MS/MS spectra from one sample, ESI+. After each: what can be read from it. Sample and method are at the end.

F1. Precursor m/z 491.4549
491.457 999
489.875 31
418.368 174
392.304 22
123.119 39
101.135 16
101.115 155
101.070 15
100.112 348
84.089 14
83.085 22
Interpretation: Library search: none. No confident formula. Fragments with one fitting formula: 100.112 C6H14N+, 83.085 C6H11+. Retention 287 s.

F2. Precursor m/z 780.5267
780.529 299 precursor
700.571 245 C40H78NO8+
682.562 999 C40H76NO7+
520.509 241 C34H66NO2+
502.495 75
264.269 200 C18H34N+
Interpretation: [M+H]+ of C40H77NO11S; a weak lead is CCCCCCCCCCCCCC=CC(O)C(COC1OC(CO)C(O)C(O)C1OS(=O)(=O)O)NC(=O)CCCCCCCCCCCCCCC or something close to it. Likely class: Sphingolipids. Retention 287 s.

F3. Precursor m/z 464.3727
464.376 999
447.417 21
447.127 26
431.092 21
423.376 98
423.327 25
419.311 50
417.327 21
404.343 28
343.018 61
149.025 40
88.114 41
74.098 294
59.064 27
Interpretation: Best ion formula, uncertain: C28H50NO4+. This scan alone may not settle the call. Retention 289 s.

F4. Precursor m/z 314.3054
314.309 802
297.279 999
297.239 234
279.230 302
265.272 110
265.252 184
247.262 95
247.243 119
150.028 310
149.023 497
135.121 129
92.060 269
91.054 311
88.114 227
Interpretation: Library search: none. No confident formula. Precursor loses NH3 to 297.279. Fragments with one fitting formula: 91.054 C7H7+. Possible markers: 91.054 (benzyl or tropylium). Retention 291 s.

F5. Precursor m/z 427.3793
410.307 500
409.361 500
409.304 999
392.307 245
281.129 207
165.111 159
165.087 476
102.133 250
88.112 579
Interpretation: Best ion formula, uncertain: C26H51O4+. This scan alone may not settle the call. Retention 291 s.

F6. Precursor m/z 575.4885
558.461 999 C34H60N3O3+
557.421 170
533.349 89
515.341 548
497.330 65
484.391 41
445.368 240 C29H49O3+
444.367 84
368.351 44
292.201 45 C16H26N3O2+
Interpretation: Best ion formula, uncertain: C34H63N4O3+. Retention 297 s.
Candidates for C34H59N3O3 [M+NH4]+, with the chance of each: 0.13 CCCCCCCCCCCCCCCCCC(=O)Nc1cc(C(=O)NCCCC)cc(C(=O)NCCCC)c1 (in silico); 0.87 other

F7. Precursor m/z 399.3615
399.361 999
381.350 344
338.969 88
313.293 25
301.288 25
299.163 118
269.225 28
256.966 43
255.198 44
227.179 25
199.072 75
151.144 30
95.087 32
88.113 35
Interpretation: The ion is C28H47O+. Retention 299 s.

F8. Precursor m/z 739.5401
739.536 999 precursor
680.463 248 C36H68NNaO7P+
556.472 148
Interpretation: Likely the lipid SM 34:2;O3 (C39H77N2O7P, [M+Na]+). Retention 299 s.

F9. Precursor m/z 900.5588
900.559 167 precursor
883.532 156 C47H80O13P+
623.503 999
Interpretation: Likely formula C47H79O13P ([M+NH4]+, ion C47H83NO13P+). Retention 300 s.

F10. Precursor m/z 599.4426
597.593 58
581.432 532 C33H61N2O4S+
469.381 999
392.357 158
392.337 71
367.285 52 C22H39O4+
313.272 433
269.218 59
145.103 43
Interpretation: Likely formula C33H62N2O5S ([M+H]+, ion C33H63N2O5S+). Retention 301 s.
Candidates for C33H62N2O5S [M+H]+, with the chance of each: 0.12 CCCCCCCCC=CCCCCCCCCCCCC(=O)SCCNC(=O)CCNC(=O)C(O)C(C)(C)CO (in silico); 0.03 CCCCCCCCC=CCCCCCCCCCCCC(=O)N(CCC(=O)NCCS)C(=O)C(O)C(C)(C)CO (in silico); 0.85 other

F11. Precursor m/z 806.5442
806.548 842 precursor
726.591 255 C42H80NO8+
726.524 41 C37H76NO10S+
708.577 999 C42H78NO7+
546.524 209 C36H68NO2+
528.512 103
262.252 167 C18H32N+
184.073 43
Interpretation: Tentatively the lipid SHexCer 36:2;O2 (C42H79NO11S, [M+H]+). Retention 302 s.

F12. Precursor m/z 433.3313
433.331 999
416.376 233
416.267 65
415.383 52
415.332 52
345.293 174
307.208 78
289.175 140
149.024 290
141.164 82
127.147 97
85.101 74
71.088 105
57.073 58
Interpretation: The ion is C27H45O4+. This scan alone may not settle the call. Retention 307 s.

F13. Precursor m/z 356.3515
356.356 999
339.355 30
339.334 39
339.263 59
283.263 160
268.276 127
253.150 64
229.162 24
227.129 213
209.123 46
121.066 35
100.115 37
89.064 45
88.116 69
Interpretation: The ion is C22H46NO2+. This scan alone may not settle the call. Retention 309 s.

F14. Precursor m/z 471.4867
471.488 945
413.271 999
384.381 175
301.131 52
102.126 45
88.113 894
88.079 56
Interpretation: Best ion formula, uncertain: C29H63N2O2+. Another ion of the same compound would help confirm this. Retention 309 s.

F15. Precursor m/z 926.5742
926.582 441 precursor
909.605 71
909.563 119
829.704 68
649.512 999
630.451 89 C34H65NO7P+
517.475 793
Interpretation: Likely formula C49H81O13P ([M+NH4]+, ion C49H85NO13P+). This scan alone may not settle the call. Retention 310 s.

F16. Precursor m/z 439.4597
422.341 127
381.201 81
379.284 673
352.357 554 C23H46NO+
239.164 128
102.132 125
88.113 999 C5H14N+
59.083 64
59.064 464
Interpretation: Likely formula C28H59N2O ([M]+, ion C28H59N2O+). Retention 314 s.
Candidates for C28H59N2O [M]+, with the chance of each: 0.14 CCCCCCCCCCCCCCCCCCCCCC(=O)NC[N+](C)(C)CCC (in silico); 0.86 other

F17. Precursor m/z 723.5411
723.540 999 precursor
664.465 298 C36H68NNaO6P+
540.473 207
Interpretation: Tentatively the lipid SM 34:2;O2 (C39H77N2O6P, [M+Na]+). Retention 315 s.

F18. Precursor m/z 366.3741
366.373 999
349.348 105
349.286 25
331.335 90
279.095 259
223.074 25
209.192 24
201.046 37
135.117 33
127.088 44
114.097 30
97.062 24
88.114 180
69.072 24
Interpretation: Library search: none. No confident formula. Precursor loses NH3 to 349.348. Fragments with one fitting formula: 135.117 C10H15+, 127.088 C6H11N2O+. Retention 324 s.

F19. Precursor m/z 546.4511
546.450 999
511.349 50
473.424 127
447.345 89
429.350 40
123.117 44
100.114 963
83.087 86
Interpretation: Best ion formula, uncertain: C34H60NO4+. This scan alone may not settle the call. Retention 327 s.

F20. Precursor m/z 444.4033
444.406 194 precursor
427.380 999 C26H51O4+
427.307 143
399.397 46
315.257 195
315.183 53
297.246 95
203.131 52
185.117 769 C10H17O3+
139.111 126
121.099 49
71.087 41 C5H11+
Interpretation: Likely formula C26H50O4 ([M+NH4]+, ion C26H54NO4+). This scan alone may not settle the call. Retention 332 s.
Candidates for C26H50O4 [M+NH4]+, with the chance of each: 0.30 Dioctyl sebacate, CCCCCCCCOC(=O)CCCCCCCCC(=O)OCCCCCCCC; 0.06 bis(6-methylheptyl) decanedioate, CC(C)CCCCCOC(=O)CCCCCCCCC(=O)OCCCCCC(C)C; 0.64 other

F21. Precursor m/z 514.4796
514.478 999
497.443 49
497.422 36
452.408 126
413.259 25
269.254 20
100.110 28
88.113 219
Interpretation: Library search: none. Tentative formulas, best first: C31H64NO4+ 0.30. Fragments with one fitting formula: 88.113 C5H14N+. Retention 332 s.

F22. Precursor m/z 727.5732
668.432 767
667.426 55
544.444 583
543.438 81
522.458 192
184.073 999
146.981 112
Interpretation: The ion is C41H80N2O6P+. This scan alone may not settle the call. Retention 333 s.

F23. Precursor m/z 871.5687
871.570 275 precursor
611.541 999 C41H71O3+
Interpretation: Tentatively the lipid LPI 38:5 (C47H83O12P, [M+H]+). Retention 334 s.

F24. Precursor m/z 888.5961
888.592 138 precursor
871.570 368 C47H84O12P+
611.541 999 C41H71O3+
Interpretation: Likely formula C47H83O12P ([M+NH4]+, ion C47H87NO12P+). Retention 334 s.

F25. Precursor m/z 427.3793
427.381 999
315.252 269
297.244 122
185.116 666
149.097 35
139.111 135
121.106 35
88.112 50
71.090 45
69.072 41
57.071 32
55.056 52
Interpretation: The ion is C26H51O4+. This scan alone may not settle the call. Retention 335 s.

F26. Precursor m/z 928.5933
928.590 165 precursor
911.561 153 C49H84O13P+
651.533 999
Interpretation: Tentatively the lipid PI 40:6 (C49H83O13P, [M+NH4]+). Retention 336 s.

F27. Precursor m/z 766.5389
766.540 798 precursor
749.520 136
625.520 100 C41H69O4+
623.501 550
581.526 59 C40H69O2+
577.520 999 C37H69O4+
184.074 48 C5H15NO4P+
Interpretation: Best ion formula, uncertain: C43H77NO8P+. Retention 338 s.

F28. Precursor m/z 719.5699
719.569 999 precursor
702.532 51
701.560 22 C39H78N2O6P+
576.507 190
308.294 28 C20H38NO+
282.279 15 C18H36NO+
184.074 365 C5H15NO4P+
Interpretation: Best ion formula, uncertain: C39H80N2O7P+. Retention 340 s.

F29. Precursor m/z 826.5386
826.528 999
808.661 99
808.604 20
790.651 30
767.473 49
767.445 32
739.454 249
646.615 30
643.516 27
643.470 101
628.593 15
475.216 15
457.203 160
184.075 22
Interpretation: The ion is C46H78NNaO8P+. This scan alone may not settle the call. Retention 341 s.

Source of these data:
Source: Mus musculus
Material: sciatic nerve
Health: control
Genotype: db/m
Enos background: +/+
Data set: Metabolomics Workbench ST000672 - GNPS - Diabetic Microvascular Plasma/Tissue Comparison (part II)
